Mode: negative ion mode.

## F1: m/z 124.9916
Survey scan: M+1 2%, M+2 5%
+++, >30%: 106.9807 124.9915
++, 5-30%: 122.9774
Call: C2H5O4S-; most likely C2H6O4S as [M-H]-. No structure assigned. Confidence 0.98. Eluted at 0.4 min.
Peaks:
  106.9807 = C2H3O3S-
  124.9915 = precursor
Candidates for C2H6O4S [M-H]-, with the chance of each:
  Isethionic acid, O=S(=O)(O)CCO: 50%
  1-hydroxyethane-1-sulfonic acid, CC(O)S(=O)(=O)O: 5%
  not listed: 45%

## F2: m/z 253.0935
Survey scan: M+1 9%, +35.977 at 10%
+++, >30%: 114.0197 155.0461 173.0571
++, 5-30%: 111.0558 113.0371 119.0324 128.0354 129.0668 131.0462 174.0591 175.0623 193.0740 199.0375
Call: Ion formula C9H17O8-; adduct and structure open. This scan alone may not settle the call. Much of the strong signal is not assigned to this ion. Eluted at 0.4 min.

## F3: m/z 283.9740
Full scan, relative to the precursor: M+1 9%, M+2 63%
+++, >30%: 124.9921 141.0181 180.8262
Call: Likely inorganic or metal-containing ion. This scan alone may not settle the call. Confidence 0.78. Eluted at 0.4 min.

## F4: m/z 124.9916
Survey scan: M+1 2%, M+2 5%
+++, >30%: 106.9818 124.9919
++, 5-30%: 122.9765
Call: C2H5O4S-; most likely C2H6O4S as [M-H]-. No structure assigned. This scan alone may not settle the call. Confidence 0.72. Eluted at 0.4 min.
Peaks:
  106.9818 = C2H3O3S-
  124.9919 = precursor
Candidates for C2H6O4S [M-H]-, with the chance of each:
  Isethionic acid, O=S(=O)(O)CCO: 19%
  1-sulfanylethane-1,1,2,2-tetrol, OC(O)C(O)(O)S: 5%
  not listed: 76%

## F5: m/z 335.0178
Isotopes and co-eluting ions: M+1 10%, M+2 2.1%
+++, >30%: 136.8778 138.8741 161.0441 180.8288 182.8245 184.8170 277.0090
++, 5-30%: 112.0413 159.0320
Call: Likely inorganic or metal-containing ion. This scan alone may not settle the call. Confidence 0.78. Eluted at 0.4 min.

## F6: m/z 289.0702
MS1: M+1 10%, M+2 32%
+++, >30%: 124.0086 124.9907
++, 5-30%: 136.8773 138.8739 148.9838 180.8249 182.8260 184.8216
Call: Ion formula probably C9H18ClO8-. Another ion of the same compound would help confirm this. Much of the strong signal is not assigned to this ion. Eluted at 0.4 min.

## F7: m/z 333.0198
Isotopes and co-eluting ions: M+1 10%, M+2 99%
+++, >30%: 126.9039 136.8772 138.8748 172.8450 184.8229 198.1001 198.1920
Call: Likely inorganic or metal-containing ion. Confidence 0.80. Eluted at 0.5 min.

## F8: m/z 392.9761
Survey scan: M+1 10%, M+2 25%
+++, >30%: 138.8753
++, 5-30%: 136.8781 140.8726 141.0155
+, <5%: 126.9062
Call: Likely inorganic or metal-containing ion. Confidence 0.80. Eluted at 0.5 min.

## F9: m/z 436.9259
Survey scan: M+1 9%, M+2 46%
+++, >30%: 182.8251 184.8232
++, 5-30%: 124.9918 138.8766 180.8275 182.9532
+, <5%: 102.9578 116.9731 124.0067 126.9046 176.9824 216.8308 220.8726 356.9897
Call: Likely inorganic or metal-containing ion. Confidence 0.80. Eluted at 0.5 min.

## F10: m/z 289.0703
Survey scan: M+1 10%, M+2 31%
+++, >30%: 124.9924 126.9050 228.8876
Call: Ion formula C9H18ClO8-; adduct and structure open. Another ion of the same compound would help confirm this. Much of the strong signal is not assigned to this ion. Eluted at 0.5 min.

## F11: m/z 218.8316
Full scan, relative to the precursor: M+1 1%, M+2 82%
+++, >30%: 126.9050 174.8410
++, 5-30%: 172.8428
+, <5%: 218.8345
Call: Likely inorganic or metal-containing ion. Confidence 0.80. Eluted at 0.5 min.

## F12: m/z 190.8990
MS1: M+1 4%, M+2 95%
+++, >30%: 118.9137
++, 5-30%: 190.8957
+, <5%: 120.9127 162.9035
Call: Ion formula probably C4BrO4-. Confidence 0.52. Eluted at 0.5 min.
Peaks:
  118.9137 = C2BrO-
  162.9035 = C3BrO3-

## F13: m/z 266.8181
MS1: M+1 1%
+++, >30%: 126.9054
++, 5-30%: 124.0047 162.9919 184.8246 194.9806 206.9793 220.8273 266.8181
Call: Likely inorganic or metal-containing ion. Confidence 0.80. Eluted at 0.5 min.

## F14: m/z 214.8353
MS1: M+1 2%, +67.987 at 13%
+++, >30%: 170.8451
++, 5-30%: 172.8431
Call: C2HBr2O2-; most likely C2H2Br2O2 as [M-H]-. No structure assigned. Confidence 0.84. Eluted at 0.5 min.
Peaks:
  170.8451 = CHBr2-
Candidates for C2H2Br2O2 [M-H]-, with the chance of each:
  Dibromoacetic acid, O=C(O)C(Br)Br: 48%
  not listed: 52%

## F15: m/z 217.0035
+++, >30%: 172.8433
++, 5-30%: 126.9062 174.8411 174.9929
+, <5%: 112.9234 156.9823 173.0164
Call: Likely inorganic or metal-containing ion. Confidence 0.80. The spectrum may be mixed. Eluted at 0.6 min.

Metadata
Source: Asparagopsis taxiformis
Mass spectrometer: Bruker timsTOF
Sampling year: 2023
Material: gametophyte thalli
Time: Winter
Extract: crude extract
Sample: sample source: sample
Dataset: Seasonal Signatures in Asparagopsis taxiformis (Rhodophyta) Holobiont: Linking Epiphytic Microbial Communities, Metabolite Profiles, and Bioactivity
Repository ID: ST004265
